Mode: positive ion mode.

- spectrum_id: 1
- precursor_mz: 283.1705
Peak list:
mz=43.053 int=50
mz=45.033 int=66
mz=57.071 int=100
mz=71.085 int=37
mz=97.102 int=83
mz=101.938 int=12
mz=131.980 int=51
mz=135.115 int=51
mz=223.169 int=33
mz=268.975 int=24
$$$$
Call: Ion formula C12H27O7+; adduct and structure open. This scan alone may not settle the call. RT 1703 s. Energy setting: 20.
Assigned peaks: 43.053 C3H7+ | 45.033 C2H5O+ | 57.071 C4H9+ | 71.085 C5H11+ | 97.102 C7H13+ | 135.115 C10H15+
Structure candidates for C12H26O7 [M+H]+, most likely first: Hexaethylene glycol, OCCOCCOCCOCCOCCOCCO: 0.30 | none of these: 0.70

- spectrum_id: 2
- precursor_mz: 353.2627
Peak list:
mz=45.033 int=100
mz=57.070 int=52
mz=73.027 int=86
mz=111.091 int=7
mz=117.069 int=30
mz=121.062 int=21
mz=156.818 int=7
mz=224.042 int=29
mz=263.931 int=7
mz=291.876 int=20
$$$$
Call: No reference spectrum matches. Tentative formulas, best first: C21H37O4+ 0.21; C16H37N2O6+ 0.09. Low-mass fragments fit 73.027 C3H5O2+, 57.070 C4H9+, 45.033 C2H5O+. RT 1704 s. Energy setting: 20.

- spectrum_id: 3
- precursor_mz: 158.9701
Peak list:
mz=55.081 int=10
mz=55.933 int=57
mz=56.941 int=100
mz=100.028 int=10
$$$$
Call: Likely inorganic or metal-containing ion. RT 1705 s. Energy setting: 20.

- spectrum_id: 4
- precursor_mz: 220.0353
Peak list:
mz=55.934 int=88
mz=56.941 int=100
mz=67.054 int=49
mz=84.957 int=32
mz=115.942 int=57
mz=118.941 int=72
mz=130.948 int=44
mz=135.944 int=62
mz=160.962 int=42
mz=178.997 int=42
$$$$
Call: Likely inorganic or metal-containing ion. RT 1705 s. Energy setting: 20.

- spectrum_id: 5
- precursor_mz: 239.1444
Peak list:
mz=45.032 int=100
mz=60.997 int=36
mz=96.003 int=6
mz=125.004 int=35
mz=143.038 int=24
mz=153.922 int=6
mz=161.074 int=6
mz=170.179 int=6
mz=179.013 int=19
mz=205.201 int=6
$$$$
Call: Ion formula C10H23O6+; adduct and structure open. This scan alone may not settle the call. Some main peaks are unassigned, so the spectrum may be mixed. RT 1706 s. Energy setting: 20.

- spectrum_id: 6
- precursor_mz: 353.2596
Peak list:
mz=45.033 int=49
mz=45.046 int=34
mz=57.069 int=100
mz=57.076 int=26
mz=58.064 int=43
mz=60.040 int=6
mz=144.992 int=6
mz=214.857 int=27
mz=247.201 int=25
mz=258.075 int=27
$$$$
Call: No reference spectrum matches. Tentative formulas, best first: C20H37N2OS+ 0.10. Low-mass fragments fit 58.064 C3H8N+, 57.069 C4H9+, 45.033 C2H5O+. RT 1706 s. Energy setting: 20.

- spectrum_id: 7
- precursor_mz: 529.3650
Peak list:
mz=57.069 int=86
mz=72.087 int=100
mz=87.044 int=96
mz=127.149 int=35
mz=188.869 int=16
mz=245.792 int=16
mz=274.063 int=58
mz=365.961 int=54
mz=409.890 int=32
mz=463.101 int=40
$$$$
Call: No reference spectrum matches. No formula scored well. Low-mass fragments fit 87.044 C4H7O2+, 57.069 C4H9+. RT 1704 s. Energy setting: 20.

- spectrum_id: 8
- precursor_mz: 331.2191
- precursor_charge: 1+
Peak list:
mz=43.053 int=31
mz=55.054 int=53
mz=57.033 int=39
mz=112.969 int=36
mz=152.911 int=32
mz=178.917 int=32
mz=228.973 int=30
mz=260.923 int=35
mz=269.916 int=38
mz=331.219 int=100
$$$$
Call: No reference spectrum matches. No formula scored well. Low-mass fragments fit 57.033 C3H5O+, 55.054 C4H7+, 43.053 C3H7+. RT 1707 s. Energy setting: 20.

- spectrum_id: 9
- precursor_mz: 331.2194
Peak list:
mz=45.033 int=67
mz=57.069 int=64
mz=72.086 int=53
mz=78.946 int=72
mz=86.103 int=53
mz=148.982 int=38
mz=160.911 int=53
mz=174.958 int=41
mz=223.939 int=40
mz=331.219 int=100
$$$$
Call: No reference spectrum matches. No formula scored well. Low-mass fragments fit 57.069 C4H9+, 45.033 C2H5O+. RT 1708 s. Energy setting: 20.

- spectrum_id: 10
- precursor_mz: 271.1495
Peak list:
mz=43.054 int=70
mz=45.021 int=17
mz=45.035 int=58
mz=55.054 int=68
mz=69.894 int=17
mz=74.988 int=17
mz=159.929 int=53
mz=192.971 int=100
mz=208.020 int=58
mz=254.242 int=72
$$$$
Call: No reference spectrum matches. No formula scored well. Low-mass fragments fit 55.054 C4H7+, 45.035 C2H5O+, 43.054 C3H7+. RT 1708 s. Energy setting: 20.

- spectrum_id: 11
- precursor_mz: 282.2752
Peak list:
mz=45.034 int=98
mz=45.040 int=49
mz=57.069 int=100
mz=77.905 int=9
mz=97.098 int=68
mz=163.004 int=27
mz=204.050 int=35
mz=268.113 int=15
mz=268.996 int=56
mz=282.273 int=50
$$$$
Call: Ion formula C18H36NO+; adduct and structure open. This scan alone may not settle the call. Some main peaks are unassigned, so the spectrum may be mixed. RT 1704 s. Energy setting: 20.

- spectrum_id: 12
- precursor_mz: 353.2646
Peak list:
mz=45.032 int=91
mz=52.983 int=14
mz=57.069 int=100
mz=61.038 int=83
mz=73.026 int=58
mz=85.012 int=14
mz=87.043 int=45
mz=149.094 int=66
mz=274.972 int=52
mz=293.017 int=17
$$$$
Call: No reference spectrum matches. No formula scored well. Low-mass fragments fit 87.043 C4H7O2+, 57.069 C4H9+, 45.032 C2H5O+. RT 1703 s. Energy setting: 20.

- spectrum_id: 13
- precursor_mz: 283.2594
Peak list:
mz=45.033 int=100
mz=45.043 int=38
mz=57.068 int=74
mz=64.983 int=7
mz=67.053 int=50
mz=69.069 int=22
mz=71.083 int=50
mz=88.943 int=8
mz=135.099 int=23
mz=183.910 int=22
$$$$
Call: Tentative composition C18H35O2+. This spectrum alone may not be enough to confirm it. RT 1705 s. Energy setting: 20.
Assigned peaks: 45.033 C2H5O+ | 57.068 C4H9+ | 67.053 C5H7+ | 69.069 C5H9+ | 71.083 C5H11+

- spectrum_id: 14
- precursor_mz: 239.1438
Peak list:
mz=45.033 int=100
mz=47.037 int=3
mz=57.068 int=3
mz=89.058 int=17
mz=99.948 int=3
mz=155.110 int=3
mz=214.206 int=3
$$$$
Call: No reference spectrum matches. Tentative formulas, best first: C17H19O+ 0.17; C14H23OS+ 0.17. Low-mass fragments fit 45.033 C2H5O+. RT 1705 s. Energy setting: 20.

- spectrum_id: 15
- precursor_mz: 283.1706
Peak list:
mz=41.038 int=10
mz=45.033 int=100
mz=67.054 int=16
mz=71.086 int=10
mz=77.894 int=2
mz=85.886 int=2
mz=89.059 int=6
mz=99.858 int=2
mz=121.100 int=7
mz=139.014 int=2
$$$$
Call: Tentatively Hexaethylene glycol, OCCOCCOCCOCCOCCOCCO or a related isomer (C12H26O7, [M+H]+). RT 1706 s. Energy setting: 20.
Assigned peaks: 41.038 C3H5+ | 45.033 C2H5O+ | 67.054 C5H7+ | 71.086 C5H11+ | 89.059 C4H9O2+ | 121.100 C9H13+
Structure candidates for C12H26O7 [M+H]+, most likely first: Hexaethylene glycol, OCCOCCOCCOCCOCCOCCO: 0.34 | none of these: 0.66

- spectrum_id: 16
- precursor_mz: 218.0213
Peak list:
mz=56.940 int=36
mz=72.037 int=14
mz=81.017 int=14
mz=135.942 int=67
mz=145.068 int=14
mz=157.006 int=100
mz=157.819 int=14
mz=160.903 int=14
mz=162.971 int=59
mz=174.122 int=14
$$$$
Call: Likely inorganic or metal-containing ion. RT 1707 s. Energy setting: 20.

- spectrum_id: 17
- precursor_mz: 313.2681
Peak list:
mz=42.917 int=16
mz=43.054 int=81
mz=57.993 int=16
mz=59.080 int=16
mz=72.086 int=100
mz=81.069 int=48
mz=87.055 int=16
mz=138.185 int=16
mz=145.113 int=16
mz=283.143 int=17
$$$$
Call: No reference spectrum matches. No formula scored well. Low-mass fragments fit 87.055 C3H7N2O+, 43.054 C3H7+. RT 1704 s. Energy setting: 20.

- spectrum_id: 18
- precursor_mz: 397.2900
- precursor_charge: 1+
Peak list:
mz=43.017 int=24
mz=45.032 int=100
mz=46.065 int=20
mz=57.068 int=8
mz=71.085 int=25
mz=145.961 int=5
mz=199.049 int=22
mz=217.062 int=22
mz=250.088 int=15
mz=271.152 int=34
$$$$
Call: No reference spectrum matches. No formula scored well. Low-mass fragments fit 71.085 C5H11+, 46.065 C2H8N+, 45.032 C2H5O+, 43.017 C2H3O+. RT 1709 s. Energy setting: 20.

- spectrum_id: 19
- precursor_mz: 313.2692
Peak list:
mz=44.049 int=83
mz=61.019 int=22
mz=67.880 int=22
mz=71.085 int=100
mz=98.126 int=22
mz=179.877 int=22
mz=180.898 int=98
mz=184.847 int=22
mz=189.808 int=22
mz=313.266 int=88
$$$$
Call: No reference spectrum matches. No formula scored well. Low-mass fragments fit 71.085 C5H11+, 44.049 C2H6N+. RT 1706 s. Energy setting: 20.

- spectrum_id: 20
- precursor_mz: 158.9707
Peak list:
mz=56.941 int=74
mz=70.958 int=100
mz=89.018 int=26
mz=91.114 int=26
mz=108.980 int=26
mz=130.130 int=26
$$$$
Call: Likely inorganic or metal-containing ion. RT 1706 s. Energy setting: 20.

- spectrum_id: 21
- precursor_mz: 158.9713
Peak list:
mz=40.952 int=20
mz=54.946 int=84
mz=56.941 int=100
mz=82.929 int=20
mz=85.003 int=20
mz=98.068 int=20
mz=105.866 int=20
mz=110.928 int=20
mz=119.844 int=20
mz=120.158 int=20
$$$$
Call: Likely inorganic or metal-containing ion. RT 1703 s. Energy setting: 20.

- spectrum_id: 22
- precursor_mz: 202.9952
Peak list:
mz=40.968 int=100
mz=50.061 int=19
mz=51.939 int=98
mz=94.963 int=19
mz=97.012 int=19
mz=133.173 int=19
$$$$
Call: Likely inorganic or metal-containing ion. RT 1704 s. Energy setting: 20.

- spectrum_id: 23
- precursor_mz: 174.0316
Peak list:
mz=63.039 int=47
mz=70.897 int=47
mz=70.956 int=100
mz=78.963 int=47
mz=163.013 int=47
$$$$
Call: Tentative composition C5H8N3O2S+. Some main peaks are unassigned, so the spectrum may be mixed. RT 1707 s. Energy setting: 20.

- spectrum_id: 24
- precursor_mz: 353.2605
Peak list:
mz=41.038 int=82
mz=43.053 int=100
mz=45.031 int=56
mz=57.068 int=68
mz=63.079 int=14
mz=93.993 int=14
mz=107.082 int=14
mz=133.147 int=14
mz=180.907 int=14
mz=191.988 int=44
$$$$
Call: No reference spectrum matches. Tentative formulas, best first: C20H37N2OS+ 0.15. Low-mass fragments fit 57.068 C4H9+, 45.031 C2H5O+, 43.053 C3H7+, 41.038 C3H5+. RT 1706 s. Energy setting: 20.

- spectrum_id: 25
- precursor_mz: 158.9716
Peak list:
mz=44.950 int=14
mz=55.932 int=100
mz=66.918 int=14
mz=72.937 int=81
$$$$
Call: Likely inorganic or metal-containing ion. RT 1709 s. Energy setting: 20.

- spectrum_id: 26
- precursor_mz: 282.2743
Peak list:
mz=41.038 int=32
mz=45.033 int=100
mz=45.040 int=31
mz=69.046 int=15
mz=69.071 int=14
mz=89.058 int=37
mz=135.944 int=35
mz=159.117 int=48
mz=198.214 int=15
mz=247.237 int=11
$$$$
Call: Tentative composition C18H36NO+. This scan alone may not settle the call. Some main peaks are unassigned, so the spectrum may be mixed. RT 1708 s. Energy setting: 20.

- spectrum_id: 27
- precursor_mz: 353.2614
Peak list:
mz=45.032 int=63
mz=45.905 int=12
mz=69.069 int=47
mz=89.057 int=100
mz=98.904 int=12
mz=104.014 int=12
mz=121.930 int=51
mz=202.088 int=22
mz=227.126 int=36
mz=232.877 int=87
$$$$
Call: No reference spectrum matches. No formula scored well. Low-mass fragments fit 69.069 C5H9+, 45.032 C2H5O+. RT 1707 s. Energy setting: 20.

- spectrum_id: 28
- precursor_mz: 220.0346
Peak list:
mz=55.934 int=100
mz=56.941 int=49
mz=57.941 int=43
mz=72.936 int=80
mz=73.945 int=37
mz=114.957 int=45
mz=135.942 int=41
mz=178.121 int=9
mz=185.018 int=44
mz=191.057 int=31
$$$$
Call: Likely inorganic or metal-containing ion. RT 1704 s. Energy setting: 20.

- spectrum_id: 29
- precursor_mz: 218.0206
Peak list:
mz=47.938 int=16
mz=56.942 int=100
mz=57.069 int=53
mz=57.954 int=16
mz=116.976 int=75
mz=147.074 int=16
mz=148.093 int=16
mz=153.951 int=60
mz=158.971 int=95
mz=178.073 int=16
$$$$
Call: Likely inorganic or metal-containing ion. RT 1703 s. Energy setting: 20.

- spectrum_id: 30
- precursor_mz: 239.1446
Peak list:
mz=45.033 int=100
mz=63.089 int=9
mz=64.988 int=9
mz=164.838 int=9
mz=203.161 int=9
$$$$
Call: C10H23O6+; most likely C10H22O6 as [M+H]+. No structure assigned. This scan alone may not settle the call. RT 1703 s. Energy setting: 20.
Assigned peaks: 45.033 C2H5O+ | 64.988 HO4+
Structure candidates for C10H22O6 [M+H]+, most likely first: pentaethylene glycol, OCCOCCOCCOCCOCCO: 0.24 | none of these: 0.76

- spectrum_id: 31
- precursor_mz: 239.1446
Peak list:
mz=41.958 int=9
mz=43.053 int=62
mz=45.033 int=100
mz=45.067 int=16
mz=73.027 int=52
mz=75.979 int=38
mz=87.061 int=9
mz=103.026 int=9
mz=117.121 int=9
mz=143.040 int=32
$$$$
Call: C10H23O6+; most likely C10H22O6 as [M+H]+. No structure assigned. Likely class: Organooxygen compounds. This scan alone may not settle the call. RT 1707 s. Energy setting: 20.
Assigned peaks: 43.053 C3H7+ | 45.033 C2H5O+ | 73.027 C3H5O2+
Structure candidates for C10H22O6 [M+H]+, most likely first: pentaethylene glycol, OCCOCCOCCOCCOCCO: 0.24 | none of these: 0.76

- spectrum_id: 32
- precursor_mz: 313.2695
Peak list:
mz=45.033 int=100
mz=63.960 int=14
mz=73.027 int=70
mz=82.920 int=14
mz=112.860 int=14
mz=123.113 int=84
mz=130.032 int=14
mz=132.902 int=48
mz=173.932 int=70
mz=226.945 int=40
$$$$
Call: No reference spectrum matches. No formula scored well. Low-mass fragments fit 73.027 C3H5O2+, 45.033 C2H5O+. RT 1706 s. Energy setting: 20.

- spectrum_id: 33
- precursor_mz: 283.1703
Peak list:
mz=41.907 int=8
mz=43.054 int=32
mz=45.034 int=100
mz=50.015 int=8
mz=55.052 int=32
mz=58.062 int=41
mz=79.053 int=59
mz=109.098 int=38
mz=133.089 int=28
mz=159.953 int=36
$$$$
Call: [M+H]+ of C12H26O7; best candidate, uncertain: Hexaethylene glycol, OCCOCCOCCOCCOCCOCCO. This scan alone may not settle the call. RT 1702 s. Energy setting: 20.
Assigned peaks: 43.054 C3H7+ | 45.034 C2H5O+ | 55.052 C4H7+ | 79.053 C6H7+
Structure candidates for C12H26O7 [M+H]+, most likely first: Hexaethylene glycol, OCCOCCOCCOCCOCCOCCO: 0.67 | none of these: 0.33

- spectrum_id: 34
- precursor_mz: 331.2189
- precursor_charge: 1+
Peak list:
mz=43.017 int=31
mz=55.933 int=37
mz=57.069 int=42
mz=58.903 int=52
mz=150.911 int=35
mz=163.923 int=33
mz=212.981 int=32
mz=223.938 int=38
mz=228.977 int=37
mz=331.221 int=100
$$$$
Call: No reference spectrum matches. No formula scored well. Low-mass fragments fit 57.069 C4H9+, 43.017 C2H3O+. RT 1709 s. Energy setting: 20.

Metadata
Source: Homo sapiens
MS platform: Bruker TIMS tof MS
This injection: extract: untreated raw urine; material: urine; sample source: Urine; factor: Metabolite peak Area; chromatography: Reversed phase; Bruker Intensity Solo 1.8 C18-2 (2.1 × 100 mm 1.8 μm 90 Å)
Study: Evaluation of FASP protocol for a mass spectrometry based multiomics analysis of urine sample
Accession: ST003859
